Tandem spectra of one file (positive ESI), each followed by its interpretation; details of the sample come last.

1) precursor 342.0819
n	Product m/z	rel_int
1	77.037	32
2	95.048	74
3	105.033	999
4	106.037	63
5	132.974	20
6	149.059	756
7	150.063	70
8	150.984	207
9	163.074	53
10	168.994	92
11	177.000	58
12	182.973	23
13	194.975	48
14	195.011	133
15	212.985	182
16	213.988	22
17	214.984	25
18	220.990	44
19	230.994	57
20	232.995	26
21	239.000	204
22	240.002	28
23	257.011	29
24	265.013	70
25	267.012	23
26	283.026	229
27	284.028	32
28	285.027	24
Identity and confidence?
Probably not a sample metabolite as such: calcium adduct ion, CaC17H19N2OCl+. Retention 6.0 min.

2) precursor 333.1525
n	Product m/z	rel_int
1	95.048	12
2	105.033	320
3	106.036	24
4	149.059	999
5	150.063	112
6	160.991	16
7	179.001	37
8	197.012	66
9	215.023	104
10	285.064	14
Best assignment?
[M+NH4]+ of C18H18O5; best candidate, uncertain: Diethylene glycol dibenzoate, O=C(OCCOCCOC(=O)c1ccccc1)c1ccccc1. The selected precursor is its M+1 isotope peak. Retention 6.0 min.

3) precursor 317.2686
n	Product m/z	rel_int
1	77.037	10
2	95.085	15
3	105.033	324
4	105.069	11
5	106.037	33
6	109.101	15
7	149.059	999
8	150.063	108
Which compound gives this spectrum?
C18H37O4+; most likely C18H36O4 as [M+H]+. No structure assigned. Retention 6.2 min.

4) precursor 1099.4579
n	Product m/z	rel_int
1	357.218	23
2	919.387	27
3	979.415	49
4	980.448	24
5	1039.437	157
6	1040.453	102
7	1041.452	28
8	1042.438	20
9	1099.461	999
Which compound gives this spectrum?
Precursor loses C2H4O2 to 1039.437, C6H12O6 to 919.387. Retention 6.2 min.

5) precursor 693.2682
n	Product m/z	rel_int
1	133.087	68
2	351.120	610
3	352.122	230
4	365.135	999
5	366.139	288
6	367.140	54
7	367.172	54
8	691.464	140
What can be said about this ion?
Ranked ion formulas (unconfirmed): C41H41O10+, score 0.12. Retention 6.4 min.

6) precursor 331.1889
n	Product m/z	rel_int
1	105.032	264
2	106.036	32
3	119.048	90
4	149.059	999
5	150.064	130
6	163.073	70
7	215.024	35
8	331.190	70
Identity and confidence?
[M+Na]+ of C18H28O4; best candidate, uncertain: 2-(2-heptoxyethoxy)ethyl benzoate, CCCCCCCOCCOCCOC(=O)c1ccccc1. Retention 6.4 min.
Chance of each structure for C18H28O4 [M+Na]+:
  2-(2-heptoxyethoxy)ethyl benzoate, CCCCCCCOCCOCCOC(=O)c1ccccc1 0.58
  other 0.42
Peak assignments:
  163.073 = C8H12NaO2+ loss of C10H16O2
  331.190 = C18H28NaO4+ precursor

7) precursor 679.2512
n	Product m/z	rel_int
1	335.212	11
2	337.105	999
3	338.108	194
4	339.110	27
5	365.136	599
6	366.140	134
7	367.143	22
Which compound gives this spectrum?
C38H40NaO10+; most likely C19H20O5 as [2M+Na]+. No structure assigned. This ion alone may not settle the call. Retention 6.6 min.

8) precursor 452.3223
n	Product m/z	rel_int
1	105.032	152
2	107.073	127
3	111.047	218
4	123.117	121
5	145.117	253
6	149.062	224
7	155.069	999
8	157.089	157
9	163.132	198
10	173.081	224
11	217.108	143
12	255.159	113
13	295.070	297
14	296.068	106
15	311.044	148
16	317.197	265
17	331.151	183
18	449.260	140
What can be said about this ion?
[M+NH4]+ of C22H42O8; best candidate, uncertain: Bis[2-(2-butoxyethoxy)ethyl] hexandioate, CCCCOCCOCCOC(=O)CCCCC(=O)OCCOCCOCCCC. Retention 6.7 min.
Chance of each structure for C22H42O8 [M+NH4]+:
  Bis[2-(2-butoxyethoxy)ethyl] hexandioate, CCCCOCCOCCOC(=O)CCCCC(=O)OCCOCCOCCCC 0.64
  bis[2-[2-(2-methylpropoxy)ethoxy]ethyl] hexanedioate, CC(C)COCCOCCOC(=O)CCCCC(=O)OCCOCCOCC(C)C 0.05
  other 0.31
Peak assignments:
  123.117 = C9H15+
  149.062 = C9H9O2+
  155.069 = C8H11O3+
  163.132 = C8H19O3+
  173.081 = C8H13O4+
  217.108 = C10H17O5+

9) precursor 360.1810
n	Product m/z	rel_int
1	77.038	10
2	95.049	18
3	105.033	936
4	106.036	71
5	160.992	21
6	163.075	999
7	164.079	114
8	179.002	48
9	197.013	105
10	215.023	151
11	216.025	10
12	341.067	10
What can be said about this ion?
[M+NH4]+ of C20H22O5; best candidate, uncertain: Di(propylene glycol) dibenzoate, CC(COCC(C)OC(=O)c1ccccc1)OC(=O)c1ccccc1. Retention 6.7 min.
Chance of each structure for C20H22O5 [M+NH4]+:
  Di(propylene glycol) dibenzoate, CC(COCC(C)OC(=O)c1ccccc1)OC(=O)c1ccccc1 0.62
  2-(2-benzoyloxypropoxy)propyl benzoate, CC(COC(=O)c1ccccc1)OCC(C)OC(=O)c1ccccc1 0.14
  2-(1-benzoyloxypropan-2-yloxy)propyl benzoate, CC(COC(=O)c1ccccc1)OC(C)COC(=O)c1ccccc1 0.06
  3-(3-benzoyloxypropoxy)propyl benzoate, O=C(OCCCOCCCOC(=O)c1ccccc1)c1ccccc1 0.04
  other 0.14
Peak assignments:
  105.033 = C7H5O+
  163.075 = C10H11O2+ loss of C10H15NO3

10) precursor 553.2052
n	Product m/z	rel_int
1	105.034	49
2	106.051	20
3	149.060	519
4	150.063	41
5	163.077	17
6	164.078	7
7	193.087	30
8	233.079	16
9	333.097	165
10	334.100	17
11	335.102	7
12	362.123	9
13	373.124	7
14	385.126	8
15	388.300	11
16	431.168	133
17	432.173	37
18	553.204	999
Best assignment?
Tentative composition C28H34NaO10+. This scan alone may not settle the call. Retention 6.8 min.
Peak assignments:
  105.034 = C7H5O+
  149.060 = C9H9O2+
  193.087 = C11H13O3+
  553.204 = C28H34NaO10+ precursor

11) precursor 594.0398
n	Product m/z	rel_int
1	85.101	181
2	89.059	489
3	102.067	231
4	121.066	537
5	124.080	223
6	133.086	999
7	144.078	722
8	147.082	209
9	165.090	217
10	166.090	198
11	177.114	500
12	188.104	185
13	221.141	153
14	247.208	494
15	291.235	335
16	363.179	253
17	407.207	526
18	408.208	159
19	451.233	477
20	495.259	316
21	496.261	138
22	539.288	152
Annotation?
Small ions: 89.059 C4H9O2+, 85.101 C6H13+. Possible markers: 89.059 (polyethylene glycol unit). Retention 6.9 min.

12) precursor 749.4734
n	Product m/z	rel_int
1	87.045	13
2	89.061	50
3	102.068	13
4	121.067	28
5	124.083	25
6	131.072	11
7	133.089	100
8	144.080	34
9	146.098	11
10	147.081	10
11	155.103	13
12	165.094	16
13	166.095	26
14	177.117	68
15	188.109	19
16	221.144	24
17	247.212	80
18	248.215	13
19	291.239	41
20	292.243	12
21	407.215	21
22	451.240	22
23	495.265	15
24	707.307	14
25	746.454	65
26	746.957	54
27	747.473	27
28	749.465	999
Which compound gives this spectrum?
Small ions: 89.061 C4H9O2+, 87.045 C4H7O2+. Possible markers: 89.061 (polyethylene glycol unit). Retention 6.9 min.

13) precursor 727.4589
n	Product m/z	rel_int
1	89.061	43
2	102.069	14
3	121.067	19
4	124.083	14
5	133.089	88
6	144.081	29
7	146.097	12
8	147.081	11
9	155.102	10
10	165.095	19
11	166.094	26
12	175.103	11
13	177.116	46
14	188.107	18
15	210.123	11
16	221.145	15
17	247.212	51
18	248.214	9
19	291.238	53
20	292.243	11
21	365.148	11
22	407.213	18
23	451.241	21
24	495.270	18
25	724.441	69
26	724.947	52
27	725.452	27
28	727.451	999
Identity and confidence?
Small ions: 89.061 C4H9O2+. Possible markers: 89.061 (polyethylene glycol unit). Retention 6.9 min.

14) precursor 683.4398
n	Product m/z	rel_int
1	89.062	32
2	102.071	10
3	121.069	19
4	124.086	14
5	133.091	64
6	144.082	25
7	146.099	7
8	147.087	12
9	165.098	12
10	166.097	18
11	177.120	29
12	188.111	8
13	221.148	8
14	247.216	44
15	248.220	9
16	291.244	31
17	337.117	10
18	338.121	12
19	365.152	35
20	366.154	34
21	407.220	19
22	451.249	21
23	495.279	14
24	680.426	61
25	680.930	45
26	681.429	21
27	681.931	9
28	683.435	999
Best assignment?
Tentative composition C35H64NaO11+. This scan alone may not settle the call. Retention 6.9 min.

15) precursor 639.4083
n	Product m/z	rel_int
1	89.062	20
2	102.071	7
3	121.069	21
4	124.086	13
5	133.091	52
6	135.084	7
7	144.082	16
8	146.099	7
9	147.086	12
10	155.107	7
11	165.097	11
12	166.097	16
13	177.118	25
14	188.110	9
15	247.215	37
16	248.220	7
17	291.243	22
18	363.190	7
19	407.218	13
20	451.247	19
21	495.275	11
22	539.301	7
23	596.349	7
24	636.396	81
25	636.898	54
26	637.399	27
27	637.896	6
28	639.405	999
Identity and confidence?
Tentative composition C33H60NaO10+. This scan alone may not settle the call. Retention 7.0 min.

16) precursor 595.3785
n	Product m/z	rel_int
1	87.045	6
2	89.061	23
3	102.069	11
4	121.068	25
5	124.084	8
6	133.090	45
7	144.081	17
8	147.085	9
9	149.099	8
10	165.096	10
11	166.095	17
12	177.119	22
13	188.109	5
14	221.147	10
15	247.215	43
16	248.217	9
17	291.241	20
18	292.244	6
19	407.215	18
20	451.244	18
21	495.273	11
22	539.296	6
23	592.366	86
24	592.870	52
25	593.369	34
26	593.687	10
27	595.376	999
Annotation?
Tentative composition C31H56NaO9+. This scan alone may not settle the call. Retention 7.0 min.

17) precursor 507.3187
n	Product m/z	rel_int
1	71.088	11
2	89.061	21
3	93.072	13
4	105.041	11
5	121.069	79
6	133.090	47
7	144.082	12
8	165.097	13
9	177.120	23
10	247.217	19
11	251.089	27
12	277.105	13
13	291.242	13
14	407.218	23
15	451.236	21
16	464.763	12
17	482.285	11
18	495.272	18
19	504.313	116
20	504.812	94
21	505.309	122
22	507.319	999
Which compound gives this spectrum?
Small ions: 93.072 C7H9+, 89.061 C4H9O2+. Possible markers: 89.061 (polyethylene glycol unit). Retention 7.0 min.

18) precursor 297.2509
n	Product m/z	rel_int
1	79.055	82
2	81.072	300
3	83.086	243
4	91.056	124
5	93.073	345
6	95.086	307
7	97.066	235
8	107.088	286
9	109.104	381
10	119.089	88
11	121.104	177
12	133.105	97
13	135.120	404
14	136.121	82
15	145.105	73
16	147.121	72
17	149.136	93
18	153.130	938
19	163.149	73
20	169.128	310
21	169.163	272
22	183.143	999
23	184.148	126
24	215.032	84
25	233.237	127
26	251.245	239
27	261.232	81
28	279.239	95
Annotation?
Precursor loses CH2O2 to 251.245, CH2O2 + H2O to 233.237. Small ions: 83.086 C6H11+, 81.072 C6H9+, 79.055 C6H7+. Retention 7.1 min.

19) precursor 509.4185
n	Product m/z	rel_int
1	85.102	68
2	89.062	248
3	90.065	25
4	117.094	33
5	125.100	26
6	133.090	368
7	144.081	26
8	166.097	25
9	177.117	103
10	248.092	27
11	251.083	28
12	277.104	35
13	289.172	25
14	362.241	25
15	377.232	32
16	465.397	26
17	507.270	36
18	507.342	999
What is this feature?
Small ions: 89.062 C4H9O2+, 85.102 C6H13+. Possible markers: 89.062 (polyethylene glycol unit). Retention 7.3 min.

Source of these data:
Organism or sample type: Homo sapiens
Acquired on: maXis
Preparation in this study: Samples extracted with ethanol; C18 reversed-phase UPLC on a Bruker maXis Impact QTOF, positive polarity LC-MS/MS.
Clinical group: healthy late preterm infant
Method: C18 RP-UPLC maXis Impact positive mode
Material: skin swab
Accession: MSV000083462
